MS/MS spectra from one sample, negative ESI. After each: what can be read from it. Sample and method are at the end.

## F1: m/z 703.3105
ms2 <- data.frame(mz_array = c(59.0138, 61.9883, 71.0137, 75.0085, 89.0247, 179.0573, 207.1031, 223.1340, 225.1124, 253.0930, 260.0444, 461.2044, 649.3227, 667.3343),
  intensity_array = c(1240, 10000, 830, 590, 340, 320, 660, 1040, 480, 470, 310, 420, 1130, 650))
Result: By mass alone: 71.0137 C3H3O2-, 59.0138 C2H3O2-. No formula scored well. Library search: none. Collision energy 27.5.

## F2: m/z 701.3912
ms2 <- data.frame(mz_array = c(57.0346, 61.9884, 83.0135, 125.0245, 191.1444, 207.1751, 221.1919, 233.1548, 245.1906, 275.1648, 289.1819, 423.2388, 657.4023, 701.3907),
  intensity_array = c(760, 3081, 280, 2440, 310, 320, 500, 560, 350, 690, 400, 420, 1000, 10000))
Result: Precursor loses CO2 to 657.4023. By mass alone: 125.0245 C6H5O3-, 57.0346 C3H5O-. Candidate ion formulas, none certain: C38H52F3N4O5- (96% of fragment height). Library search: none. Collision energy 27.5.

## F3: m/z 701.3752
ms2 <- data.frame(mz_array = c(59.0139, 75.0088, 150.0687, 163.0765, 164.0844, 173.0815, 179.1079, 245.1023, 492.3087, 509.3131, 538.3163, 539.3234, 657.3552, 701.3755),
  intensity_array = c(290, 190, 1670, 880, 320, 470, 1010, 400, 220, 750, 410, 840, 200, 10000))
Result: Precursor loses C6H10O5 to 539.3234. By mass alone: 75.0088 C2H3O3-, 59.0139 C2H3O2-. No formula scored well. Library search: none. Collision energy 27.5.

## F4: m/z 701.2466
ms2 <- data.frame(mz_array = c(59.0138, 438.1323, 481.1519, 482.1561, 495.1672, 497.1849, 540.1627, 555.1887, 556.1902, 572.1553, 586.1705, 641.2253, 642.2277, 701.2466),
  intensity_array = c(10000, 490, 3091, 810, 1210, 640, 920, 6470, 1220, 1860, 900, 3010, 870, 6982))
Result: Precursor loses C6H10O4 to 555.1887. By mass alone: 59.0138 C2H3O2-. Candidate ion formulas, none certain: C33H38FN4O12- (96% of fragment height); C35H40F2N2O9P- (97% of fragment height). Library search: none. Collision energy 27.5.

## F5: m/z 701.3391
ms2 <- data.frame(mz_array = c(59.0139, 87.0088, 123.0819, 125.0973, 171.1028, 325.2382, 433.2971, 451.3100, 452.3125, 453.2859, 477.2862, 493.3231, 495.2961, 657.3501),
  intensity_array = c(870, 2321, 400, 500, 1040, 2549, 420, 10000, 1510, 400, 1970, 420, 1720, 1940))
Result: Ion formula probably C34H53O15-. Collision energy 27.5.

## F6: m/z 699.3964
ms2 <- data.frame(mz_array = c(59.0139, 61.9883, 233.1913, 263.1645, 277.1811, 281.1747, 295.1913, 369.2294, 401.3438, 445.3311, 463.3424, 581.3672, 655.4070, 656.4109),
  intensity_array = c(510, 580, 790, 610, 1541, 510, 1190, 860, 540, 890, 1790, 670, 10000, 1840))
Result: Precursor loses CO2 to 655.4070. By mass alone: 59.0139 C2H3O2-. No formula scored well. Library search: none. Collision energy 27.5.

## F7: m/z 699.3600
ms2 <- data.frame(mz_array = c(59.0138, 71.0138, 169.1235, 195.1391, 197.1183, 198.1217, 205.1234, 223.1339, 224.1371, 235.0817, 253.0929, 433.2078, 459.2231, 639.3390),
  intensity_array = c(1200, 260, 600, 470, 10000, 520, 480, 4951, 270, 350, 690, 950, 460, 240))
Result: By mass alone: 169.1235 C10H17O2-, 59.0138 C2H3O2-. No formula scored well. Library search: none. Collision energy 27.5.

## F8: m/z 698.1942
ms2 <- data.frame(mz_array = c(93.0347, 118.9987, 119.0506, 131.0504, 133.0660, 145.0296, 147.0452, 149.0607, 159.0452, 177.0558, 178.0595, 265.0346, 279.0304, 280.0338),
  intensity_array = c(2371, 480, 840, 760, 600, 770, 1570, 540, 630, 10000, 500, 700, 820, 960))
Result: By mass alone: 133.0660 C9H9O-, 93.0347 C6H5O-. No formula scored well. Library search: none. Collision energy 27.5.

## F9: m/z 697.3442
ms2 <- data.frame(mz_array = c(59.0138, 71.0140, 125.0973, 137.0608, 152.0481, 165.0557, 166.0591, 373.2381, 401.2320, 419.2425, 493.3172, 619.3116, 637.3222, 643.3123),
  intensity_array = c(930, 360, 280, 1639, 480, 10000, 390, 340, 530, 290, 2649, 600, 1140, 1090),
  ann = c("C2H3O2-", NA, NA, "C8H9O2-", NA, "C9H9O3-", NA, NA, NA, NA, "C28H45O7-", NA, NA, NA))
Result: Ion formula probably C35H53O14-. (p = 0.85). Collision energy 27.5.

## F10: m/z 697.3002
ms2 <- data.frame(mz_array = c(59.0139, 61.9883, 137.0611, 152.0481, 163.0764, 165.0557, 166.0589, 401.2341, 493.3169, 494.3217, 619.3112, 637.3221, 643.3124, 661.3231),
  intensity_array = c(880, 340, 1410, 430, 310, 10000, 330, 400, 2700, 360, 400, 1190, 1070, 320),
  ann = c("C2H3O2-", NA, "C8H9O2-", NA, NA, "C9H9O3-", NA, "C24H33O5-", NA, NA, NA, NA, NA, NA))
Result: Ion formula probably C35H50ClO12-. (p = 0.57). Collision energy 27.5.

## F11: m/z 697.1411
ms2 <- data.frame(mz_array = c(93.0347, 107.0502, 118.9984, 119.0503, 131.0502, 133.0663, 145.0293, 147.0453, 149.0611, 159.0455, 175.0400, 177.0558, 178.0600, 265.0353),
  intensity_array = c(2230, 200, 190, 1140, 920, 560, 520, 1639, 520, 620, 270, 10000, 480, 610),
  ann = c("C6H5O-", NA, NA, "C8H7O-", "C9H7O-", "C9H9O-", "C9H5O2-", "C9H7O2-", "C9H9O2-", "C10H7O2-", NA, "C10H9O3-", NA, "C12H9O7-"))
Result: Ion formula probably C33H29O17-. (p = 0.59). Collision energy 27.5.

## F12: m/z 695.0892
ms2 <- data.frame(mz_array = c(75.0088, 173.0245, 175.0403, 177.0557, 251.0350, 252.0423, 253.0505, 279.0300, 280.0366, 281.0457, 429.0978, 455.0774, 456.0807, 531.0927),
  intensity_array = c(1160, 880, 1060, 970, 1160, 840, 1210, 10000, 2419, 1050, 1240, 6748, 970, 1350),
  ann = c("C2H3O3-", NA, "C10H7O3-", "C10H9O3-", NA, NA, "C15H9O4-", NA, NA, "C16H9O5-", NA, "C26H15O8-", NA, NA))
Result: Ion formula probably C32H23O18-. (p = 0.63). Collision energy 27.5.

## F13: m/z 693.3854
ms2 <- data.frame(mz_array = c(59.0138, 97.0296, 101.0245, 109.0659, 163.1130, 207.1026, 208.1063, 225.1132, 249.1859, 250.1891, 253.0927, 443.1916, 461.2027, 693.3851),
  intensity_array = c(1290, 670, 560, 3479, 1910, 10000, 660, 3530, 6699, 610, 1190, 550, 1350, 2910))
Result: By mass alone: 163.1130 C11H15O-, 109.0659 C7H9O-, 101.0245 C4H5O3-, 97.0296 C5H5O2-, 59.0138 C2H3O2-. No formula scored well. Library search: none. Collision energy 27.5.

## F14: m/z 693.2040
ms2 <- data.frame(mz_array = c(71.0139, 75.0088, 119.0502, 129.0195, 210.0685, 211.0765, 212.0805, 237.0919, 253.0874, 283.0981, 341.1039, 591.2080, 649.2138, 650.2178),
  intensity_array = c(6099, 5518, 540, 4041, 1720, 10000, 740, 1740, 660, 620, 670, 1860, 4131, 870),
  ann = c("C3H3O2-", "C2H3O3-", "C8H7O-", "C5H5O4-", "C14H10O2-•", "C14H11O2-", NA, "C16H13O2-", "C16H13O3-", "C17H15O4-", "C19H17O6-", NA, NA, NA))
Result: Ion formula probably C32H37O17-. (p = 0.64). Collision energy 27.5.

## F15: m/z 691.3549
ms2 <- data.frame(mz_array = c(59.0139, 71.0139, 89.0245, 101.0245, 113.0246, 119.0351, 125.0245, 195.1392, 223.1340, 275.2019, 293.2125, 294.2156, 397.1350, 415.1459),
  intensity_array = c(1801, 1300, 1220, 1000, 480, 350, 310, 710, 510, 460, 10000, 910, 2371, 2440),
  ann = c("C2H3O2-", "C3H3O2-", "C3H5O3-", "C4H5O3-", "C5H5O3-", NA, NA, "C12H19O2-", "C13H19O3-", "C18H27O2-", "C18H29O3-", NA, NA, "C15H27O13-"))
Result: Ion formula probably C33H55O15-. (p = 0.80). Collision energy 27.5.

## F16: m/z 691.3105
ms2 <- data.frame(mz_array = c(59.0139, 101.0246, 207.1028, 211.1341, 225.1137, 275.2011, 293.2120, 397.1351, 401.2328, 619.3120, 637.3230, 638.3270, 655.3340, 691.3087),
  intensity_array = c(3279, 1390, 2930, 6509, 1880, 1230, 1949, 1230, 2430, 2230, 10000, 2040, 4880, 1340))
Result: By mass alone: 101.0246 C4H5O3-, 59.0139 C2H3O2-. No formula scored well. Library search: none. Collision energy 27.5.

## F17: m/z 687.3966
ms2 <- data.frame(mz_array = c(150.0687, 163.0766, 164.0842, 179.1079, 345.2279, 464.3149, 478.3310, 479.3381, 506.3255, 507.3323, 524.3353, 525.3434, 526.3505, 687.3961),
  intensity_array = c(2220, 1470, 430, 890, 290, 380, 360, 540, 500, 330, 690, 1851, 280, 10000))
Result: No formula scored well. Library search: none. Collision energy 27.5.

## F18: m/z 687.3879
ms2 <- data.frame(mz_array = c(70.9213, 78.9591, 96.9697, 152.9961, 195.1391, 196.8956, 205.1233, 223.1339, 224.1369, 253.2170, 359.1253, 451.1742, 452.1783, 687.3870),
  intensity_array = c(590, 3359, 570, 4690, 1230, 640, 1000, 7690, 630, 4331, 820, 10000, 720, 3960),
  ann = c(NA, "O3P-", "H2O4P-", "C3H6O5P-", "C12H19O2-", NA, "C13H17O2-", "C13H19O3-", NA, NA, NA, "C19H32O10P-", NA, "C35H60O11P- precursor"))
Result: Likely formula C35H61O11P ([M-H]-, ion C35H60O11P-). Class: Glycerophospholipids. (p = 0.93). Collision energy 27.5.

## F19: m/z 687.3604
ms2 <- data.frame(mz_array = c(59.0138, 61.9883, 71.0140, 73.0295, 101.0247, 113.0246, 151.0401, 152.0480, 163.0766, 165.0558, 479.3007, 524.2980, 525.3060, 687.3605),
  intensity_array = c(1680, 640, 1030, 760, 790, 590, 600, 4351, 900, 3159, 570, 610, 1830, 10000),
  ann = c("C2H3O2-", NA, "C3H3O2-", "C3H5O2-", "C4H5O3-", "C5H5O3-", "C8H7O3-", "C8H8O3-•", "C10H11O2-", "C9H9O3-", NA, NA, NA, "C34H55O14- precursor"))
Result: Ion formula probably C34H55O14-. (p = 0.88). Collision energy 27.5.

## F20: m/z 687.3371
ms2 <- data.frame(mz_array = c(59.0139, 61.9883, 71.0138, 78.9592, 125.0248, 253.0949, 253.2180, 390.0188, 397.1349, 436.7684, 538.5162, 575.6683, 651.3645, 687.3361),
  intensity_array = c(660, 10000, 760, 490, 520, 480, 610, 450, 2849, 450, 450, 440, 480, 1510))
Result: By mass alone: 125.0248 C6H5O3-, 71.0138 C3H3O2-, 59.0139 C2H3O2-. No formula scored well. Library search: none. Collision energy 27.5.

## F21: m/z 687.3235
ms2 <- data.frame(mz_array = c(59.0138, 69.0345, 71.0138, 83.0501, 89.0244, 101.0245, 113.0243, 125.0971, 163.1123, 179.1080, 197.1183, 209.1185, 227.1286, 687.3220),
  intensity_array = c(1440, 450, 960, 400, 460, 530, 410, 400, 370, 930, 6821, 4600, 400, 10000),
  ann = c("C2H3O2-", "C4H5O-", "C3H3O2-", "C5H7O-", "C3H5O3-", "C4H5O3-", "C5H5O3-", "C8H13O-", NA, "C11H15O2-", "C11H17O3-", "C12H17O3-", "C12H19O4-", "C33H51O15- precursor"))
Result: Likely formula C33H52O15 ([M-H]-, ion C33H51O15-). (p = 0.85). Collision energy 27.5.

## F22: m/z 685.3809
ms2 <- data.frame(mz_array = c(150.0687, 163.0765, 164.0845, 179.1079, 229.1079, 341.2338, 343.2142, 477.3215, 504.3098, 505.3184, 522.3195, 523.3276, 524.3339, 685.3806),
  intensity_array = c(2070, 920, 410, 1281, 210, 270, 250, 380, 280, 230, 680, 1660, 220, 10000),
  ann = c("C9H10O2-•", "C10H11O2-", "C10H12O2-•", "C11H15O2-", "C11H17O5-", "C19H33O5-", "C18H31O6-", NA, "C29H44O7-•", "C29H45O7-", NA, NA, NA, "C35H57O13- precursor"))
Result: Ion formula probably C35H57O13-. (p = 0.81). Collision energy 27.5.

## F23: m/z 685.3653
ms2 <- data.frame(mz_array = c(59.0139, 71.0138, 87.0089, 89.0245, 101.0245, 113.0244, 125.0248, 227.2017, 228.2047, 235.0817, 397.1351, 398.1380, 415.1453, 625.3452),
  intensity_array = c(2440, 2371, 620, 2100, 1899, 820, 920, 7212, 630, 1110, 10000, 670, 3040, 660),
  ann = c("C2H3O2-", "C3H3O2-", "C3H3O3-", "C3H5O3-", "C4H5O3-", "C5H5O3-", "C6H5O3-", "C14H27O2-", NA, NA, NA, NA, NA, "C29H53O14- (C2H4O2 lost)"))
Result: The ion is C31H57O16-. (p = 0.96). Collision energy 27.5.

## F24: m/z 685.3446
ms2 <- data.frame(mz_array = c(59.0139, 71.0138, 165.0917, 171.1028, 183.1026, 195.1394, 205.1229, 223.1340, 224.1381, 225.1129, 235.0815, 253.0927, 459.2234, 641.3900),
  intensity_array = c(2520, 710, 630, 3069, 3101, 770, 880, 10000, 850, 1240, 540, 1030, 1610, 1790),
  ann = c("C2H3O2-", "C3H3O2-", "C10H13O2-", "C9H15O3-", "C10H15O3-", "C12H19O2-", NA, "C13H19O3-", NA, NA, NA, "C9H17O8-", NA, NA))
Result: Ion formula probably C34H53O14-. (p = 0.59). Collision energy 27.5.

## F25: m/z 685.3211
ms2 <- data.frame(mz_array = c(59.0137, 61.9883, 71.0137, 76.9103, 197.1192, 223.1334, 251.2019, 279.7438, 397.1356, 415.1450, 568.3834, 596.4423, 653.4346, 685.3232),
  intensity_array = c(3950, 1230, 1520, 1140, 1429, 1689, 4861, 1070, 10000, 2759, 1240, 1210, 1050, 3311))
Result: By mass alone: 71.0137 C3H3O2-, 59.0137 C2H3O2-. No formula scored well. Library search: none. Collision energy 27.5.

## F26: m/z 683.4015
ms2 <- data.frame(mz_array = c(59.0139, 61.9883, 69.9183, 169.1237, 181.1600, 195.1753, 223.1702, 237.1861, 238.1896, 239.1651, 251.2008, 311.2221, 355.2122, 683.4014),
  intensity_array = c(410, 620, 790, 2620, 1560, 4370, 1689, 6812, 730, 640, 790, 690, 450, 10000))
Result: By mass alone: 169.1237 C10H17O2-, 59.0139 C2H3O2-. No formula scored well. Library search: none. Collision energy 27.5.

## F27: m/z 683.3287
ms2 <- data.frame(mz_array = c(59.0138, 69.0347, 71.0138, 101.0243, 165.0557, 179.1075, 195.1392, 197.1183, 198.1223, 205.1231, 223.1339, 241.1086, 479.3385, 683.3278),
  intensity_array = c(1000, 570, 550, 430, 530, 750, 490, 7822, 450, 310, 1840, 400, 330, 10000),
  ann = c("C2H3O2-", "C4H5O-", "C3H3O2-", "C4H5O3-", "C9H9O3-", "C11H15O2-", "C12H19O2-", "C11H17O3-", NA, NA, "C13H19O3-", "C12H17O5-", "C28H47O6-", "C34H51O14- precursor"))
Result: Ion formula probably C34H51O14-. (p = 0.56). Collision energy 27.5.

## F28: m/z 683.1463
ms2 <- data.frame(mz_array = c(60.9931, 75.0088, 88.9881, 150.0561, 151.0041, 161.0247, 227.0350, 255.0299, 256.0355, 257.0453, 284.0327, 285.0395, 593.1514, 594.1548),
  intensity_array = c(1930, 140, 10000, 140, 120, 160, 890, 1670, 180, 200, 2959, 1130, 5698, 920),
  ann = c("CHO3-", NA, "C2HO4-", NA, NA, NA, "C13H7O4-", NA, NA, NA, "C15H8O6-•", NA, "C27H29O15- (C2H2O4 lost)", NA))
Result: Ion formula probably C29H31O19-. (p = 0.59). Collision energy 27.5.

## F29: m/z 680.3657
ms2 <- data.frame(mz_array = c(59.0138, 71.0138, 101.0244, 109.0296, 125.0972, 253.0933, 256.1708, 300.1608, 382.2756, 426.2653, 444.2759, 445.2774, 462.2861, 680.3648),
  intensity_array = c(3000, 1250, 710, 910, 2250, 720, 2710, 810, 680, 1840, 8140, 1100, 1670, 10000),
  ann = c("C2H3O2-", "C3H3O2-", "C4H5O3-", "C6H5O2-", "C8H13O-", "C9H17O8-", "C17H22NO-", "C18H22NO3-", "C25H36NO2-", "C26H36NO4-", "C26H38NO5-", NA, NA, "C35H54NO12- precursor"))
Result: Ion formula probably C35H54NO12-. (p = 0.63). Collision energy 27.5.

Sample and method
Organism listed for the study: Nephrolepis auriculata
Acquired on: Q Exactive
Title: Reference metabolome of Nephrolepis auriculata, several tissues, redundant spectra removed
